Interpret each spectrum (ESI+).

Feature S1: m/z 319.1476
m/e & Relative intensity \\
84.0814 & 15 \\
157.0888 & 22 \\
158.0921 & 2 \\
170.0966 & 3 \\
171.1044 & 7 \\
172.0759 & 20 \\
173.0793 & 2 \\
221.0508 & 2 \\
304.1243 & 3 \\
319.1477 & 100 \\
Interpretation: Likely N,N-dimethyl-5-piperidin-1-ylsulfonylnaphthalen-1-amine, CN(C)c1cccc2c(S(=O)(=O)N3CCCCC3)cccc12 (C17H22N2O2S, [M+H]+). Class: Naphthalenes. Retention 1937 s.
Fragment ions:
- 319.1477 = C17H23N2O2S+ precursor
- 304.1243 = C16H20N2O2S+•
- 221.0508 = C11H11NO2S+•
- 172.0759 = C11H10NO+ (C6H13NOS lost)
- 157.0888 = C11H11N+•
- 84.0814 = C5H10N+ tetrahydropyridinium (piperidine type)
Ranked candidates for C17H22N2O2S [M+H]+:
- N,N-dimethyl-5-piperidin-1-ylsulfonylnaphthalen-1-amine, CN(C)c1cccc2c(S(=O)(=O)N3CCCCC3)cccc12 (0.74)
- none of these (0.26)

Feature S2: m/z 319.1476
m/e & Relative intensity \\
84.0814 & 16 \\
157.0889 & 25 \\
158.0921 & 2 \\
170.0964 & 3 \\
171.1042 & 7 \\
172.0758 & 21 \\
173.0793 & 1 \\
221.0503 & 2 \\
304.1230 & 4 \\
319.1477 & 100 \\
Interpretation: Likely N,N-dimethyl-5-piperidin-1-ylsulfonylnaphthalen-1-amine, CN(C)c1cccc2c(S(=O)(=O)N3CCCCC3)cccc12 (C17H22N2O2S, [M+H]+). Retention 1938 s.
Fragment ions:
- 319.1477 = C17H23N2O2S+ precursor
- 172.0758 = C11H10NO+ (C6H13NOS lost)
- 157.0889 = C11H11N+•
- 84.0814 = C5H10N+ tetrahydropyridinium (piperidine type)
Ranked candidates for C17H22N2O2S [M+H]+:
- N,N-dimethyl-5-piperidin-1-ylsulfonylnaphthalen-1-amine, CN(C)c1cccc2c(S(=O)(=O)N3CCCCC3)cccc12 (0.74)
- none of these (0.26)

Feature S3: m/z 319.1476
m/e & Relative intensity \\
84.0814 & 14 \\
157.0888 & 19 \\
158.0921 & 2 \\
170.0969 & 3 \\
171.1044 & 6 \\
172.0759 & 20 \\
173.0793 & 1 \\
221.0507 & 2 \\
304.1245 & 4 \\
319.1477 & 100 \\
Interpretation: Likely N,N-dimethyl-5-piperidin-1-ylsulfonylnaphthalen-1-amine, CN(C)c1cccc2c(S(=O)(=O)N3CCCCC3)cccc12 (C17H22N2O2S, [M+H]+). Class: Naphthalenes. Retention 1938 s.
Fragment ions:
- 319.1477 = C17H23N2O2S+ precursor
- 304.1245 = C16H20N2O2S+•
- 221.0507 = C11H11NO2S+•
- 172.0759 = C11H10NO+ (C6H13NOS lost)
- 157.0888 = C11H11N+•
- 84.0814 = C5H10N+ tetrahydropyridinium (piperidine type)
Ranked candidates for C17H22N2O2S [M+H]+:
- N,N-dimethyl-5-piperidin-1-ylsulfonylnaphthalen-1-amine, CN(C)c1cccc2c(S(=O)(=O)N3CCCCC3)cccc12 (0.74)
- none of these (0.26)

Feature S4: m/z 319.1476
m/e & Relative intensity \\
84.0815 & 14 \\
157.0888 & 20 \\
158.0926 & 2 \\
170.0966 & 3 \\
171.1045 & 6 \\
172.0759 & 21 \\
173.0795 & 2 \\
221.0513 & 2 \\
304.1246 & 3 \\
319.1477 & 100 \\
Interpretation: Likely N,N-dimethyl-5-piperidin-1-ylsulfonylnaphthalen-1-amine, CN(C)c1cccc2c(S(=O)(=O)N3CCCCC3)cccc12 (C17H22N2O2S, [M+H]+). Class: Naphthalenes. Retention 1939 s.
Fragment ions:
- 319.1477 = C17H23N2O2S+ precursor
- 304.1246 = C16H20N2O2S+•
- 172.0759 = C11H10NO+ (C6H13NOS lost)
- 157.0888 = C11H11N+•
- 84.0815 = C5H10N+ tetrahydropyridinium (piperidine type)
Ranked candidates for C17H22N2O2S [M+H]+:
- N,N-dimethyl-5-piperidin-1-ylsulfonylnaphthalen-1-amine, CN(C)c1cccc2c(S(=O)(=O)N3CCCCC3)cccc12 (0.74)
- none of these (0.26)

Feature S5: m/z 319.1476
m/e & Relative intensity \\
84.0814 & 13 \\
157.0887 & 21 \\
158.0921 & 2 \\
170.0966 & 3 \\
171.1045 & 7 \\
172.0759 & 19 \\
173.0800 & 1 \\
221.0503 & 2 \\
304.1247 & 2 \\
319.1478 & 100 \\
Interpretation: Likely N,N-dimethyl-5-piperidin-1-ylsulfonylnaphthalen-1-amine, CN(C)c1cccc2c(S(=O)(=O)N3CCCCC3)cccc12 (C17H22N2O2S, [M+H]+). Retention 1940 s.
Fragment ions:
- 319.1478 = C17H23N2O2S+ precursor
- 304.1247 = C16H20N2O2S+•
- 172.0759 = C11H10NO+ (C6H13NOS lost)
- 157.0887 = C11H11N+•
- 84.0814 = C5H10N+ tetrahydropyridinium (piperidine type)
Ranked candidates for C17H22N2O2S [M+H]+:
- N,N-dimethyl-5-piperidin-1-ylsulfonylnaphthalen-1-amine, CN(C)c1cccc2c(S(=O)(=O)N3CCCCC3)cccc12 (0.74)
- none of these (0.26)

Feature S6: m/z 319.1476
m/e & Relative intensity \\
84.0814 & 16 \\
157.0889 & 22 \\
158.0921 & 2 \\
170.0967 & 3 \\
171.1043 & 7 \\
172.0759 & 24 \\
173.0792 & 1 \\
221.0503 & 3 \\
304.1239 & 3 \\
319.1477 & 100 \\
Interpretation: Likely N,N-dimethyl-5-piperidin-1-ylsulfonylnaphthalen-1-amine, CN(C)c1cccc2c(S(=O)(=O)N3CCCCC3)cccc12 (C17H22N2O2S, [M+H]+). Class: Naphthalenes. Retention 1940 s.
Fragment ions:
- 319.1477 = C17H23N2O2S+ precursor
- 172.0759 = C11H10NO+ (C6H13NOS lost)
- 157.0889 = C11H11N+•
- 84.0814 = C5H10N+ tetrahydropyridinium (piperidine type)
Ranked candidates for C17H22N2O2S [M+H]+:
- N,N-dimethyl-5-piperidin-1-ylsulfonylnaphthalen-1-amine, CN(C)c1cccc2c(S(=O)(=O)N3CCCCC3)cccc12 (0.74)
- none of these (0.26)

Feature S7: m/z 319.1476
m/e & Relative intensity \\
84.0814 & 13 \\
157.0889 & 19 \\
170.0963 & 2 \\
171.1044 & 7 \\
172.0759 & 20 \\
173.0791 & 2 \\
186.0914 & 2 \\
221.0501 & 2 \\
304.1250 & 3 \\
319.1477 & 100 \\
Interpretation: Likely N,N-dimethyl-5-piperidin-1-ylsulfonylnaphthalen-1-amine, CN(C)c1cccc2c(S(=O)(=O)N3CCCCC3)cccc12 (C17H22N2O2S, [M+H]+). Class: Naphthalenes. Retention 1941 s.
Fragment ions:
- 319.1477 = C17H23N2O2S+ precursor
- 304.1250 = C16H20N2O2S+•
- 186.0914 = C12H12NO+ (C5H11NOS lost)
- 172.0759 = C11H10NO+ (C6H13NOS lost)
- 157.0889 = C11H11N+•
- 84.0814 = C5H10N+ tetrahydropyridinium (piperidine type)
Ranked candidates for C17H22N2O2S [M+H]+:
- N,N-dimethyl-5-piperidin-1-ylsulfonylnaphthalen-1-amine, CN(C)c1cccc2c(S(=O)(=O)N3CCCCC3)cccc12 (0.74)
- none of these (0.26)

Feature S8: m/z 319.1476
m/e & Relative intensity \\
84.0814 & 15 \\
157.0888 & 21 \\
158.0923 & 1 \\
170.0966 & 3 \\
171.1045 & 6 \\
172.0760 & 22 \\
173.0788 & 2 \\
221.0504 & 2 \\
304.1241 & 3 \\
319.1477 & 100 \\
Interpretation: Likely N,N-dimethyl-5-piperidin-1-ylsulfonylnaphthalen-1-amine, CN(C)c1cccc2c(S(=O)(=O)N3CCCCC3)cccc12 (C17H22N2O2S, [M+H]+). Class: Naphthalenes. Retention 1942 s.
Fragment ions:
- 319.1477 = C17H23N2O2S+ precursor
- 172.0760 = C11H10NO+ (C6H13NOS lost)
- 157.0888 = C11H11N+•
- 84.0814 = C5H10N+ tetrahydropyridinium (piperidine type)
Ranked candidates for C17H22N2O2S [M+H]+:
- N,N-dimethyl-5-piperidin-1-ylsulfonylnaphthalen-1-amine, CN(C)c1cccc2c(S(=O)(=O)N3CCCCC3)cccc12 (0.74)
- none of these (0.26)

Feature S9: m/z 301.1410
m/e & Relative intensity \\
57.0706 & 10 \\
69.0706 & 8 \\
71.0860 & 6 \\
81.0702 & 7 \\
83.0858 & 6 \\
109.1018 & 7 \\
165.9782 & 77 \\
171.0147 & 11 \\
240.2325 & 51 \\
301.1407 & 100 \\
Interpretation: Ion formula C16H22NaO4+; adduct and structure open. This ion alone may not settle the call. Retention 1942 s.

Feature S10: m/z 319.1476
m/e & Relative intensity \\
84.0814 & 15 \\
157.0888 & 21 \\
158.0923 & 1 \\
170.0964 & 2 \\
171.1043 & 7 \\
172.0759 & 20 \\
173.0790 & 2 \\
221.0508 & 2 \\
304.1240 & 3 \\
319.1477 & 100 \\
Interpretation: Likely N,N-dimethyl-5-piperidin-1-ylsulfonylnaphthalen-1-amine, CN(C)c1cccc2c(S(=O)(=O)N3CCCCC3)cccc12 (C17H22N2O2S, [M+H]+). Class: Naphthalenes. Retention 1942 s.
Fragment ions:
- 319.1477 = C17H23N2O2S+ precursor
- 221.0508 = C11H11NO2S+•
- 172.0759 = C11H10NO+ (C6H13NOS lost)
- 157.0888 = C11H11N+•
- 84.0814 = C5H10N+ tetrahydropyridinium (piperidine type)
Ranked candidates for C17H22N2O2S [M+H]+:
- N,N-dimethyl-5-piperidin-1-ylsulfonylnaphthalen-1-amine, CN(C)c1cccc2c(S(=O)(=O)N3CCCCC3)cccc12 (0.74)
- none of these (0.26)

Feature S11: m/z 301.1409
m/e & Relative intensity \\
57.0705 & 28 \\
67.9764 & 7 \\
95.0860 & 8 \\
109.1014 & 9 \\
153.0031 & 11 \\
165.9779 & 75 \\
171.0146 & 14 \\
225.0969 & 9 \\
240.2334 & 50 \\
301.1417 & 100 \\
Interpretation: Best ion formula, uncertain: C16H22NaO4+. This ion alone may not settle the call. Retention 1942 s.

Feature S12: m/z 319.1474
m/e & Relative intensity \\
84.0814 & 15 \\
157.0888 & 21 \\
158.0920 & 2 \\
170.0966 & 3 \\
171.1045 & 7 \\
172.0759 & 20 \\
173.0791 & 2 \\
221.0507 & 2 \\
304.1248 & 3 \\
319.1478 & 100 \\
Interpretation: Likely N,N-dimethyl-5-piperidin-1-ylsulfonylnaphthalen-1-amine, CN(C)c1cccc2c(S(=O)(=O)N3CCCCC3)cccc12 (C17H22N2O2S, [M+H]+). Class: Naphthalenes. Retention 1943 s.
Fragment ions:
- 319.1478 = C17H23N2O2S+ precursor
- 304.1248 = C16H20N2O2S+•
- 221.0507 = C11H11NO2S+•
- 172.0759 = C11H10NO+ (C6H13NOS lost)
- 157.0888 = C11H11N+•
- 84.0814 = C5H10N+ tetrahydropyridinium (piperidine type)
Ranked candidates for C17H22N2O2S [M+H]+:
- N,N-dimethyl-5-piperidin-1-ylsulfonylnaphthalen-1-amine, CN(C)c1cccc2c(S(=O)(=O)N3CCCCC3)cccc12 (0.74)
- none of these (0.26)

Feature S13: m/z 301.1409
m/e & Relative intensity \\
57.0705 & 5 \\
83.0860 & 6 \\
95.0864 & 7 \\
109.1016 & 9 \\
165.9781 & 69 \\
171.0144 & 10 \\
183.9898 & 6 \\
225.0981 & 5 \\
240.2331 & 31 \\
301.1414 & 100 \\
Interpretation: Best ion formula, uncertain: C16H22NaO4+. This ion alone may not settle the call. Retention 1943 s.

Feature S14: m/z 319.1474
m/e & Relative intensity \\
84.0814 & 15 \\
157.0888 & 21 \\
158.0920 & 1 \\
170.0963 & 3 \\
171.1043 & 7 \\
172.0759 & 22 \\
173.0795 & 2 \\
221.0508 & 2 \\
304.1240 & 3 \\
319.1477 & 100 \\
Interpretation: Likely N,N-dimethyl-5-piperidin-1-ylsulfonylnaphthalen-1-amine, CN(C)c1cccc2c(S(=O)(=O)N3CCCCC3)cccc12 (C17H22N2O2S, [M+H]+). Class: Naphthalenes. Retention 1944 s.
Fragment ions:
- 319.1477 = C17H23N2O2S+ precursor
- 172.0759 = C11H10NO+ (C6H13NOS lost)
- 157.0888 = C11H11N+•
- 84.0814 = C5H10N+ tetrahydropyridinium (piperidine type)
Ranked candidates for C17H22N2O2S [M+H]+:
- N,N-dimethyl-5-piperidin-1-ylsulfonylnaphthalen-1-amine, CN(C)c1cccc2c(S(=O)(=O)N3CCCCC3)cccc12 (0.74)
- none of these (0.26)

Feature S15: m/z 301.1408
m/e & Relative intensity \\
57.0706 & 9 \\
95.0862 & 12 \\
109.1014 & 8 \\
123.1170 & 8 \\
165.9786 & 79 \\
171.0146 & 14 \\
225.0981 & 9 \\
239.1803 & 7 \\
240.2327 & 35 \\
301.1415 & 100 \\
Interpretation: Best ion formula, uncertain: C16H22NaO4+. This ion alone may not settle the call. Retention 1944 s.

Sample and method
Source given for the study: environmental samples
Study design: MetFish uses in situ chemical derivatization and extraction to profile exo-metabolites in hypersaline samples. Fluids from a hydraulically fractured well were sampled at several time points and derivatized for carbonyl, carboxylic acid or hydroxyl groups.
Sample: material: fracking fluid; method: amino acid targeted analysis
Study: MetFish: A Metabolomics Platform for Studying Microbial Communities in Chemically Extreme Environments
